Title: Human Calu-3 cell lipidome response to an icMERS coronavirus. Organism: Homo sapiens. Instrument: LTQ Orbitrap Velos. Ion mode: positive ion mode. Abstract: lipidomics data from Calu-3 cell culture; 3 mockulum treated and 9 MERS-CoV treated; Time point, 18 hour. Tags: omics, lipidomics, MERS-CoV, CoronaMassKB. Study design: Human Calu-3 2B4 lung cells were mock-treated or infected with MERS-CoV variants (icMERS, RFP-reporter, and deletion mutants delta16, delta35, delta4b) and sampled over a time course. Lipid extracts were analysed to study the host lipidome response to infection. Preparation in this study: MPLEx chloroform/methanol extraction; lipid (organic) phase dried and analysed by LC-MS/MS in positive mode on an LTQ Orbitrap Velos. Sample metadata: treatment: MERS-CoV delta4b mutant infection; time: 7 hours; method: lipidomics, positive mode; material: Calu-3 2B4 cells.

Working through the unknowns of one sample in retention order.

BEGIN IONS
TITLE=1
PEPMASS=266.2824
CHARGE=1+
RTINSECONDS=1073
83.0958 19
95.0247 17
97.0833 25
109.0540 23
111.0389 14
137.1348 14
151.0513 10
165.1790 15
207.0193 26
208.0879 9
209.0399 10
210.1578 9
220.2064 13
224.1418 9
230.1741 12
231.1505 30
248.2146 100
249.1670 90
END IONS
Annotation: Ion formula probably C18H36N+. Some main peaks are unassigned, so the spectrum may be mixed.

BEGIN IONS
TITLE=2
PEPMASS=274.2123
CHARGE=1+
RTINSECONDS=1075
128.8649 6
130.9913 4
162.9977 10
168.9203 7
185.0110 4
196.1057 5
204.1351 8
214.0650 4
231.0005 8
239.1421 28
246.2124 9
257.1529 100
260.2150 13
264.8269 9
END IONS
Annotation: The ion is C16H29NNaO+. Another ion of the same compound would help confirm this. Some main peaks are unassigned, so the spectrum may be mixed.

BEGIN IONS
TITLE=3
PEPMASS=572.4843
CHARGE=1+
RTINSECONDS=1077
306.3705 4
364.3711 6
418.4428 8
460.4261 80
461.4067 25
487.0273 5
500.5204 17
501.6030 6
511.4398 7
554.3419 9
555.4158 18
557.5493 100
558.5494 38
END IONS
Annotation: Ion formula probably C33H66NO6+. A better scan would help confirm this.

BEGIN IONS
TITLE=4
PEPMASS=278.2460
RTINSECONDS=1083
95.0850 6 C7H11+ loss of C11H21NO
109.1007 6 C8H13+ loss of C10H19NO
123.1165 7 C9H15+ loss of C9H17NO
124.1117 6 C8H14N+ loss of C10H18O
135.1166 4 C10H15+ loss of C8H17NO
137.1321 5 C10H17+ loss of C8H15NO
149.1319 4 C11H17+ loss of C7H15NO
151.1477 3 C11H19+ loss of C7H13NO
152.1064 10 C9H14NO+ loss of C9H18
163.1476 6 C12H19+ loss of C6H13NO
173.1318 2
177.1633 5 C13H21+ loss of C5H11NO
180.1378 4 C11H18NO+ loss of C7H14
187.1473 2
243.2100 20 C18H27+ loss of H2O + NH3
260.2364 6 C18H30N+ loss of H2O
261.2204 49 C18H29O+ loss of NH3
278.2469 100 precursor
END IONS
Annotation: Tentatively the lipid FA 18:3 amide (C18H31NO, [M+H]+).

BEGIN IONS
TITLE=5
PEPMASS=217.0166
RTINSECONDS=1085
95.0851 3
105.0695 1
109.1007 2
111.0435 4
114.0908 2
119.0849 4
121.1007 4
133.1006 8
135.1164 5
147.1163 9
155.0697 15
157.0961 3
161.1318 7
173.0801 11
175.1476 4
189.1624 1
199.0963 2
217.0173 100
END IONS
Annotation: Small ions: 111.0435 C6H7O2+.

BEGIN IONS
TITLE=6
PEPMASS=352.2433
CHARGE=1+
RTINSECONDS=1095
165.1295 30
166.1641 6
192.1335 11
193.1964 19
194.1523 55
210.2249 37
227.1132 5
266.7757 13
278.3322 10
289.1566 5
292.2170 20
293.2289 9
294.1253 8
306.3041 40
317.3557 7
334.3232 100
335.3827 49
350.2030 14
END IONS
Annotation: Ion formula probably C18H35NNaO4+. A better scan would help confirm this. Some main peaks are unassigned, so the spectrum may be mixed.

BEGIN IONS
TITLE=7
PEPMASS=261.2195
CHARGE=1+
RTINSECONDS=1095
93.0694 7 C7H9+ loss of C11H20O
95.0850 5 C7H11+ loss of C11H18O
107.0851 10 C8H11+ loss of C10H18O
109.1008 4 C8H13+ loss of C10H16O
121.1009 14 C9H13+ loss of C9H16O
131.0853 3 C10H11+ loss of C8H18O
133.1009 4 C10H13+ loss of C8H16O
135.1165 18 C10H15+ loss of C8H14O
145.1010 5 C11H13+ loss of C7H16O
147.1166 5 C11H15+ loss of C7H14O
149.1322 14 C11H17+ loss of C7H12O
159.1166 4 C12H15+ loss of C6H14O
161.1323 6 C12H17+ loss of C6H12O
163.1479 10 C12H19+ loss of C6H10O
173.1321 5 C13H17+ loss of C5H12O
187.1479 4 C14H19+ loss of C4H10O
243.2103 25 C18H27+ loss of H2O
261.2205 100 precursor
END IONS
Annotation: Tentatively the lipid FA 18:3 (C18H30O2, [M+H-H2O]+).

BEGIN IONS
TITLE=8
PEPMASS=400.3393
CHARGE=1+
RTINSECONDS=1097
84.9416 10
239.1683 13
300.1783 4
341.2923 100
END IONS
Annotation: The ion is C23H46NO4+. A better scan would help confirm this.

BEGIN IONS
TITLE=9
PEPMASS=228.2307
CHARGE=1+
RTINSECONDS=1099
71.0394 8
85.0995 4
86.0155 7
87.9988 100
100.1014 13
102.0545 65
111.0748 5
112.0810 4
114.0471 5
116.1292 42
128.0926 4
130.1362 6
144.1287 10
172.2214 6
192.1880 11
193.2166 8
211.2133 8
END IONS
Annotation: Ion formula probably C14H30NO+. A better scan would help confirm this. Some main peaks are unassigned, so the spectrum may be mixed.

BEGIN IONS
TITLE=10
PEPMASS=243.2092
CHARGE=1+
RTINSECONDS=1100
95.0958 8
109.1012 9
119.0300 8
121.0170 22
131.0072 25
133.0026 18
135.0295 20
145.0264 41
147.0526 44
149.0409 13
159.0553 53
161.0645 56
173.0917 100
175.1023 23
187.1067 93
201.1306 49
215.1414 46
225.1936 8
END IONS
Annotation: Ion formula probably C18H27+. Another ion of the same compound would help confirm this. Some main peaks are unassigned, so the spectrum may be mixed.

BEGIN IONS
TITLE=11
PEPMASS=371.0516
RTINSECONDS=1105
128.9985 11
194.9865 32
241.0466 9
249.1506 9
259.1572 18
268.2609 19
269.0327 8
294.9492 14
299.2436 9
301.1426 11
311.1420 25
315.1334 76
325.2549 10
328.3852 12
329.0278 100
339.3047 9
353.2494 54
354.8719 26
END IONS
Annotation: Reads as metal adduct ion. A better scan would help confirm this.

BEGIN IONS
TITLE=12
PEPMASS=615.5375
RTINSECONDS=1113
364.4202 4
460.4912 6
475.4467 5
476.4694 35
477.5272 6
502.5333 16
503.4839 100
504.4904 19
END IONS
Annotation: Reads as inorganic or metal-containing ion. A better scan would help confirm this.

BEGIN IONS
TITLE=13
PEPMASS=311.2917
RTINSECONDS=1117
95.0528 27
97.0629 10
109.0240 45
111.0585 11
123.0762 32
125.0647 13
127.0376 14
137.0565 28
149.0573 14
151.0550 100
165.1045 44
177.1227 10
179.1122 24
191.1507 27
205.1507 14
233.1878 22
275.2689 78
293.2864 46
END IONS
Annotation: Ion formula probably C20H39O2+. Some main peaks are unassigned, so the spectrum may be mixed.

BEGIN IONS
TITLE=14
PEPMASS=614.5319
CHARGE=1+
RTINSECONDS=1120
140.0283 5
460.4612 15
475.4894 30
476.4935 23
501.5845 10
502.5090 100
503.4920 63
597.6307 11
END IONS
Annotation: Reads as inorganic or metal-containing ion. A better scan would help confirm this.

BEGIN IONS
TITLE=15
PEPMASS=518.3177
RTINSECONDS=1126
104.1065 43 C5H14NO+
146.9814 4 C2H5NaO4P+
459.2464 100 C21H41NaO7P+ loss of C3H9N
518.3202 20 precursor
END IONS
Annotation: Likely the lipid LPC 16:0 (C24H50NO7P, [M+Na]+).

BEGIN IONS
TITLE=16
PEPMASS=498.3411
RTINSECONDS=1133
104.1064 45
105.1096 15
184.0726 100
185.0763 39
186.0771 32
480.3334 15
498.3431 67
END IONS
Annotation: Ion formula probably C24H51NO7P+. What was isolated is the M+2 isotope of that ion.

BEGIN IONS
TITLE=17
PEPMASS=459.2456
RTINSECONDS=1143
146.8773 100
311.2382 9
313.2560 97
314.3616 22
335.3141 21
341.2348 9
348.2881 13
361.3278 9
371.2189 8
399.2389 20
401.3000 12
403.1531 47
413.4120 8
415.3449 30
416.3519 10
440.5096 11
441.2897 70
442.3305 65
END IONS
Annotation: Ion formula probably C21H41NaO7P+. A better scan would help confirm this.

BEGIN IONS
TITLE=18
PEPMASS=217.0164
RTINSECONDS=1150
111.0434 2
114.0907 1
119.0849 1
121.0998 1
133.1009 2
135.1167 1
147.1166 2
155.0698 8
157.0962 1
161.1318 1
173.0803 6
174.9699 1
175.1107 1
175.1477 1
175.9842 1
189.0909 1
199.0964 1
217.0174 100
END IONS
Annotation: Small ions: 111.0434 C6H7O2+.

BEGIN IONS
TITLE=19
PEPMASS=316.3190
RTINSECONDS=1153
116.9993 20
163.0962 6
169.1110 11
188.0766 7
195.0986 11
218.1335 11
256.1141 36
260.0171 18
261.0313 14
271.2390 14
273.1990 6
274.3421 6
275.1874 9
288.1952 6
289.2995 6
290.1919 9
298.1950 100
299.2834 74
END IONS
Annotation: No annotation.

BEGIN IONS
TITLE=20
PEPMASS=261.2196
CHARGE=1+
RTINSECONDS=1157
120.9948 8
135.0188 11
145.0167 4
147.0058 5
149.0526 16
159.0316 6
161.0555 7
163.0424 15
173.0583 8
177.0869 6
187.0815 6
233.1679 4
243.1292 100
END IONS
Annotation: Ion formula probably C18H29O+. A better scan would help confirm this. Some main peaks are unassigned, so the spectrum may be mixed.

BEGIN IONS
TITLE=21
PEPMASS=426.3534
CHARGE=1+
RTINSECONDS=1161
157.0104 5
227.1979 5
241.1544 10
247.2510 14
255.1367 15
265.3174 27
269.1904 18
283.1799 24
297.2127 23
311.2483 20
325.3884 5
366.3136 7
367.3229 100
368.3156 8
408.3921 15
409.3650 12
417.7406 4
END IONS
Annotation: The ion is C25H48NO4+. A better scan would help confirm this.

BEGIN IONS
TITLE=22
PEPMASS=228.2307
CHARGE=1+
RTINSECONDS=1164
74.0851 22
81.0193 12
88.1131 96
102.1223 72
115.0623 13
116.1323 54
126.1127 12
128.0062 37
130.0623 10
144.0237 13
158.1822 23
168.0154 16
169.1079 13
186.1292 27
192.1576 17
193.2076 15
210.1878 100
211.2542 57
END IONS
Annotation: Ion formula probably C14H30NO+. A better scan would help confirm this. Some main peaks are unassigned, so the spectrum may be mixed.

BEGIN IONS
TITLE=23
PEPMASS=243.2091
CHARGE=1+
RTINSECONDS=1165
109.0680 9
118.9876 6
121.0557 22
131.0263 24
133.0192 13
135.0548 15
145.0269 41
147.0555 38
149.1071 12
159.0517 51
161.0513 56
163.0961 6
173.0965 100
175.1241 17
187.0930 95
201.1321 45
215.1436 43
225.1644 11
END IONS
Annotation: The ion is C18H27+. A better scan would help confirm this. Some main peaks are unassigned, so the spectrum may be mixed.

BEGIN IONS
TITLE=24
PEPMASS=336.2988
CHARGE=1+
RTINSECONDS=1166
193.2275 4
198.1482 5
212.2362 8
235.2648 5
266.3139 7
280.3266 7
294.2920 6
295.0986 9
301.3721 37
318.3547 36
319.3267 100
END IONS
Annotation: Ion formula probably C20H38N3O+. A better scan would help confirm this. Some main peaks are unassigned, so the spectrum may be mixed.

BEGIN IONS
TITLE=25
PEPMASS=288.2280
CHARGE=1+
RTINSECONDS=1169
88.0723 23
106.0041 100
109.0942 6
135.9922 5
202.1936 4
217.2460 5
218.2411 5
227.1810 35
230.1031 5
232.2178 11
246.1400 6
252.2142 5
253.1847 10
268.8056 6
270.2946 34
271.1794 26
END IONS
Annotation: Ion formula probably C17H31NNaO+. Another ion of the same compound would help confirm this. Some main peaks are unassigned, so the spectrum may be mixed.
